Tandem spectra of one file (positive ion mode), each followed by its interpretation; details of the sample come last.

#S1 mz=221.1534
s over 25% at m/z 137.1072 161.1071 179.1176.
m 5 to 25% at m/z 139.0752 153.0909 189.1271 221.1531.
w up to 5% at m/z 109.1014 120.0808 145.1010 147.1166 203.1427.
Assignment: Best ion formula, uncertain: C14H21O2+. Much of the strong signal is not assigned to this ion. It comes off at 4.7 min.

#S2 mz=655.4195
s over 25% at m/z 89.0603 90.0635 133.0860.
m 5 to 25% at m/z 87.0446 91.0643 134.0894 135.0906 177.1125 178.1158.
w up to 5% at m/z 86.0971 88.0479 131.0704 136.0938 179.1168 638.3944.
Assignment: Small ions: 89.0603 C4H9O2+, 87.0446 C4H7O2+. Often a marker: 89.0603 (polyethylene glycol unit); isomers are possible. Ranked ion formulas (unconfirmed): C39H59O8+, score 0.46. It comes off at 4.7 min.

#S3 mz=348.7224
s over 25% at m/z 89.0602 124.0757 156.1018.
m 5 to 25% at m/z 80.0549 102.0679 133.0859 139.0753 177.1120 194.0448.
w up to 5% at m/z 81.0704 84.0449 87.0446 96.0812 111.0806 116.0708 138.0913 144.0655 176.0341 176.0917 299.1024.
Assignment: Small ions: 124.0757 C7H10NO+, 89.0602 C4H9O2+. Often a marker: 89.0602 (polyethylene glycol unit); isomers are possible. It comes off at 4.8 min.

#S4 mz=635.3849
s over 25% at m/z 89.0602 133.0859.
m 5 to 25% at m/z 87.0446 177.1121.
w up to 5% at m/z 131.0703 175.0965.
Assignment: [M+H]+ of C28H58O15, probably HO-PEG14-OH, OCCOCCOCCOCCOCCOCCOCCOCCOCCOCCOCCOCCOCCOCCO. Likely class: Organooxygen compounds. Confidence 0.83. It comes off at 4.7 min.
Fragment ions: m/z 87.0446 C4H7O2+ | m/z 89.0602 C4H9O2+ | m/z 131.0703 C6H11O3+ | m/z 177.1121 C8H17O4+
Chance of each structure for C28H58O15 [M+H]+: HO-PEG14-OH, OCCOCCOCCOCCOCCOCCOCCOCCOCCOCCOCCOCCOCCOCCO, p=83% | none of these, p=17%

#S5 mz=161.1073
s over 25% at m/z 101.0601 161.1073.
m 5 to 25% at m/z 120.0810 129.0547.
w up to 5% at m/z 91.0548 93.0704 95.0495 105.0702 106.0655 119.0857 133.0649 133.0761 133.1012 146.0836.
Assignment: Best ion formula, uncertain: C10H13N2+. It comes off at 4.7 min.

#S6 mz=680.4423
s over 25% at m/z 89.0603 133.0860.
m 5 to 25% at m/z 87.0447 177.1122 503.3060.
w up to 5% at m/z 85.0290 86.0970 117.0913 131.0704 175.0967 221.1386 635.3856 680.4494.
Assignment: Likely formula C30H62O15 ([M+NH4]+, ion C30H66NO15+). Likely class: Organooxygen compounds. Confidence 0.87. It comes off at 4.7 min.
Fragment ions: m/z 87.0447 C4H7O2+ | m/z 89.0603 C4H9O2+ | m/z 131.0704 C6H11O3+ | m/z 177.1122 C8H17O4+ | m/z 503.3060 C22H47O12+ | m/z 680.4494 C30H66NO15+ (precursor)
Chance of each structure for C30H62O15 [M+NH4]+: CCOCCOCCOCCOCCOCCOCCOCCOCCOCCOCCOCCOCCOCCOCCO, p=43% | OCCOCCOCCOCCOCCOCCOCCCCOCCOCCOCCOCCOCCOCCOCCO, p=17% | none of these, p=40%

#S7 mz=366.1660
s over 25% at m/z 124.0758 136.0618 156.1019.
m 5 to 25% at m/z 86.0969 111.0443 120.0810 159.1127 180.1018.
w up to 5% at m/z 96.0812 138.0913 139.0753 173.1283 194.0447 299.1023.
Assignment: Best ion formula, uncertain: C17H24N3O6+. Another ion of the same compound would help confirm this. Confidence 0.66. It comes off at 4.8 min.
Fragment ions: m/z 86.0969 C5H12N+ | m/z 111.0443 C6H7O2+ | m/z 120.0810 C8H10N+ | m/z 124.0758 C7H10NO+ | m/z 156.1019 C8H14NO2+ | m/z 159.1127 C7H15N2O2+ | m/z 173.1283 C8H17N2O2+ | m/z 180.1018 C10H14NO2+

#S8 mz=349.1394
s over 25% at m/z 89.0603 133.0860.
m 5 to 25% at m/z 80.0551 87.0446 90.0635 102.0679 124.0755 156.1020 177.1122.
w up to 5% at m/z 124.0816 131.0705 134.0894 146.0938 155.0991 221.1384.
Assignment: Likely formula C17H20N2O6 ([M+H]+, ion C17H21N2O6+). A better scan would help confirm this. Confidence 0.77. It comes off at 4.8 min.
Fragment ions: m/z 87.0446 C4H7O2+ | m/z 89.0603 C4H9O2+ | m/z 124.0755 C7H10NO+ | m/z 156.1020 C8H14NO2+

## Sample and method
Source given for the study: environmental samples
Mass spectrometer: Q Exactive
Material: seawater dissolved organic matter
Extract: PPL solid-phase extraction
Study: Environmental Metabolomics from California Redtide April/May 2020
